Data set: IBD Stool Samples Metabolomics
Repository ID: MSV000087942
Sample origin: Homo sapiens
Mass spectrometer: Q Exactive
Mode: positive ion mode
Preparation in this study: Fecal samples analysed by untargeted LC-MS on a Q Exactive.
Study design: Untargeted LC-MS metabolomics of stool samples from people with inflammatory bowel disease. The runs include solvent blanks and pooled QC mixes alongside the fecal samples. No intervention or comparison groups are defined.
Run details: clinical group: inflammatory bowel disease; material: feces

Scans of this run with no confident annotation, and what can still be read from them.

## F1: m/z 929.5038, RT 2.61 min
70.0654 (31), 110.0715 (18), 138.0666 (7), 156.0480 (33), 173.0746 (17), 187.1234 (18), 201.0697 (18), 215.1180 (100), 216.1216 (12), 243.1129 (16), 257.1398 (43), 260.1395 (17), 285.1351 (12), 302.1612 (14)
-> Low-mass fragments fit 138.0666 C6H8N3O+, 110.0715 C5H8N3+, 70.0654 C4H8N+. Often a marker: 110.0715 (histidine immonium), 70.0654 (proline immonium); isomers are possible.

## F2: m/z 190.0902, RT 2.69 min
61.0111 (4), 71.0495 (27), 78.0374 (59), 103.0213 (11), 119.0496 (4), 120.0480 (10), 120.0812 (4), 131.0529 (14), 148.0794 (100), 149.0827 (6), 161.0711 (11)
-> Losses from the precursor: C2H2O to 148.0794. Ranked ion formulas (unconfirmed): C8H16NO2S+, score 0.86. The first would be C8H15NO2S as [M+H]+. If C8H16NO2S+: peaks explained: 148.0794 C6H14NOS+, 131.0529 C6H11OS+, 120.0812 C8H10N+, 120.0480 C4H10NOS+, 103.0213 C4H7OS+, 78.0374 C2H8NS+, 71.0495 C4H7O+, 61.0111 C2H5S+.

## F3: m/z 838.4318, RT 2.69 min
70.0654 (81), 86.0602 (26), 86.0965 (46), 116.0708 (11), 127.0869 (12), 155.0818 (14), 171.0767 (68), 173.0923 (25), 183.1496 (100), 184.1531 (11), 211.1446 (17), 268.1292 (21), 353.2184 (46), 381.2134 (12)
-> Low-mass fragments fit 173.0923 C7H13N2O3+, 171.0767 C7H11N2O3+, 155.0818 C7H11N2O2+, 127.0869 C6H11N2O+, 116.0708 C5H10NO2+, 86.0965 C5H12N+, 86.0602 C4H8NO+, 70.0654 C4H8N+. Often a marker: 86.0965 (leucine or isoleucine immonium), 70.0654 (proline immonium); isomers are possible.

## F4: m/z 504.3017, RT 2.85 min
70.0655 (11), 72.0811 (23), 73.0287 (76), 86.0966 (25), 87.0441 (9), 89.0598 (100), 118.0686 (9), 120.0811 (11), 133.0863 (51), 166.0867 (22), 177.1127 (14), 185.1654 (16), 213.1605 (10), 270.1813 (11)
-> Low-mass fragments fit 166.0867 C9H12NO2+, 133.0863 C6H13O3+, 120.0811 C8H10N+, 89.0598 C4H9O2+, 87.0441 C4H7O2+, 86.0966 C5H12N+, 73.0287 C3H5O2+, 72.0811 C4H10N+, 70.0655 C4H8N+. Often a marker: 133.0863 (polyethylene glycol unit), 89.0598 (polyethylene glycol unit), 86.0966 (leucine or isoleucine immonium); isomers are possible.

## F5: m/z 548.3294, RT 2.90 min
73.0287 (100, C3H5O2+), 87.0442 (8, C4H7O2+), 89.0598 (83, C4H9O2+), 90.0631 (5), 133.0863 (49, C6H13O3+), 177.1125 (11, C8H17O4+), 205.1076 (6, C9H17O5+)
-> Likely formula C23H46O13 ([M+NH4]+, ion C23H50NO13+). Class: Carboxylic acids and derivatives. Confidence 0.88.
Structure candidates for C23H46O13 [M+NH4]+, most likely first: O=COCCOCCOCCOCCOCCOCCOCCOCCOCCOCCOCCO (in silico), p=0.20; none of these, p=0.80

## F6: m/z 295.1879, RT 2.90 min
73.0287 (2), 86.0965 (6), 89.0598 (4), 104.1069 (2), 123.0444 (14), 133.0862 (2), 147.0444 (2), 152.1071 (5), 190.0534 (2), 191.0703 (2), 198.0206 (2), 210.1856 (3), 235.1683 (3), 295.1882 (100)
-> Low-mass fragments fit 133.0862 C6H13O3+, 104.1069 C5H14NO+, 89.0598 C4H9O2+, 86.0965 C5H12N+, 73.0287 C3H5O2+. Often a marker: 133.0862 (polyethylene glycol unit), 89.0598 (polyethylene glycol unit), 86.0965 (leucine or isoleucine immonium); isomers are possible.

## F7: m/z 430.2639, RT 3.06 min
59.0497 (11, C3H7O+), 70.0657 (11), 73.0287 (21, C3H5O2+), 86.0965 (35), 87.0442 (41, C4H7O2+), 89.0598 (100, C4H9O2+), 102.0677 (11), 103.0391 (62, C4H7O3+), 124.0813 (11), 133.0863 (56, C6H13O3+), 177.1124 (18, C8H17O4+), 180.1027 (10, C10H14NO2+), 188.0716 (11, C11H10NO2+), 221.1391 (9, C10H21O5+)
-> Best ion formula, uncertain: C18H40NO10+. Confidence 0.86.

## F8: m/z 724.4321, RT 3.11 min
73.0287 (100, C3H5O2+), 73.0651 (4, C4H9O+), 87.0442 (12, C4H7O2+), 89.0598 (64, C4H9O2+), 133.0863 (34, C6H13O3+), 177.1126 (8, C8H17O4+), 205.1073 (6, C9H17O5+)
-> Likely formula C31H62O17 ([M+NH4]+, ion C31H66NO17+). Class: Carboxylic acids and derivatives. Confidence 0.82.
Structure candidates for C31H62O17 [M+NH4]+, most likely first: O=C(O)CCOCCOCCOCCOCCOCCOCCOCCOCCOCCOCCOCCOCCOCCOCCO, p=0.15; O=COCCOCCOCCOCCOCCOCCOCCOCCOCCOCCOCCOCCOCCOCCOCCO (in silico), p=0.10; COC(=O)COCCOCCOCCOCCOCCOCCOCCOCCOCCOCCOCCOCCOCCOCCO, p=0.08; none of these, p=0.67

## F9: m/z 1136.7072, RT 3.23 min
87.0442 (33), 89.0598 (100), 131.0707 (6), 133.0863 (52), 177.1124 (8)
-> Low-mass fragments fit 133.0863 C6H13O3+, 131.0707 C6H11O3+, 89.0598 C4H9O2+, 87.0442 C4H7O2+. Often a marker: 133.0863 (polyethylene glycol unit), 89.0598 (polyethylene glycol unit); isomers are possible.

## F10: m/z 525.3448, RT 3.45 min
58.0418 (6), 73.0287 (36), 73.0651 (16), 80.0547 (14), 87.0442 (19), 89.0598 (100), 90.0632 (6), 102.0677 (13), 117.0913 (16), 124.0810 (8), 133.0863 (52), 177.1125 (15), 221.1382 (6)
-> Low-mass fragments fit 133.0863 C6H13O3+, 117.0913 C6H13O2+, 89.0598 C4H9O2+, 87.0442 C4H7O2+, 73.0651 C4H9O+, 73.0287 C3H5O2+. Often a marker: 133.0863 (polyethylene glycol unit), 89.0598 (polyethylene glycol unit); isomers are possible.

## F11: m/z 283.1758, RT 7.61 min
57.0704 (19, C4H9+), 69.0703 (24, C5H9+), 71.0859 (13, C5H11+), 73.0287 (16, C3H5O2+), 73.0651 (9, C4H9O+), 83.0857 (13, C6H11+), 87.0442 (12, C4H7O2+ loss of C8H20O5), 89.0598 (100, C4H9O2+ (*CCOCCO)), 95.0857 (12, C7H11+ loss of C5H16O7), 97.1013 (13, C7H13+ loss of C5H14O7), 107.0857 (10, C8H11+ loss of C4H16O7), 133.0863 (46, C6H13O3+ (*CCOCCOCCO)), 177.1125 (10, C8H17O4+ (*CCOCCOCCOCCO)), 239.1488 (17, C10H23O6+ loss of C2H4O)
-> Likely Hexaethylene glycol, OCCOCCOCCOCCOCCOCCO (C12H26O7, [M+H]+). Confidence 0.90.
Structure candidates for C12H26O7 [M+H]+, most likely first: Hexaethylene glycol, OCCOCCOCCOCCOCCOCCO, p=0.90; none of these, p=0.10

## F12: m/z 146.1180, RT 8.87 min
55.0548 (22, C4H7+ loss of C3H9NO2), 72.0811 (34, C4H10N+ loss of C3H6O2), 83.0494 (21, C5H7O+ loss of C2H9NO), 88.9528 (17), 97.0076 (21), 100.0758 (47, C5H10NO+ loss of C2H6O), 100.1122 (84, C6H14N+ loss of CH2O2), 101.0599 (77, C5H9O2+ loss of C2H7N), 105.9541 (20), 118.9676 (37), 123.9647 (97), 128.0710 (26), 128.1074 (29, C7H14NO+ loss of H2O), 146.1179 (100, C7H16NO2+ precursor)
-> Composition C7H16NO2+; not identified further. Confidence 0.99.

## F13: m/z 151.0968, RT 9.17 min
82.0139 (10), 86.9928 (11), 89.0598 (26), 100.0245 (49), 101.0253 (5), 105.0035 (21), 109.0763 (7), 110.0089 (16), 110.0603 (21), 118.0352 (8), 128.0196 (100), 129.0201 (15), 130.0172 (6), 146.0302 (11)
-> Likely formula C6H14O4 ([M+H]+, ion C6H15O4+). Much of the strong signal is not assigned to this ion.
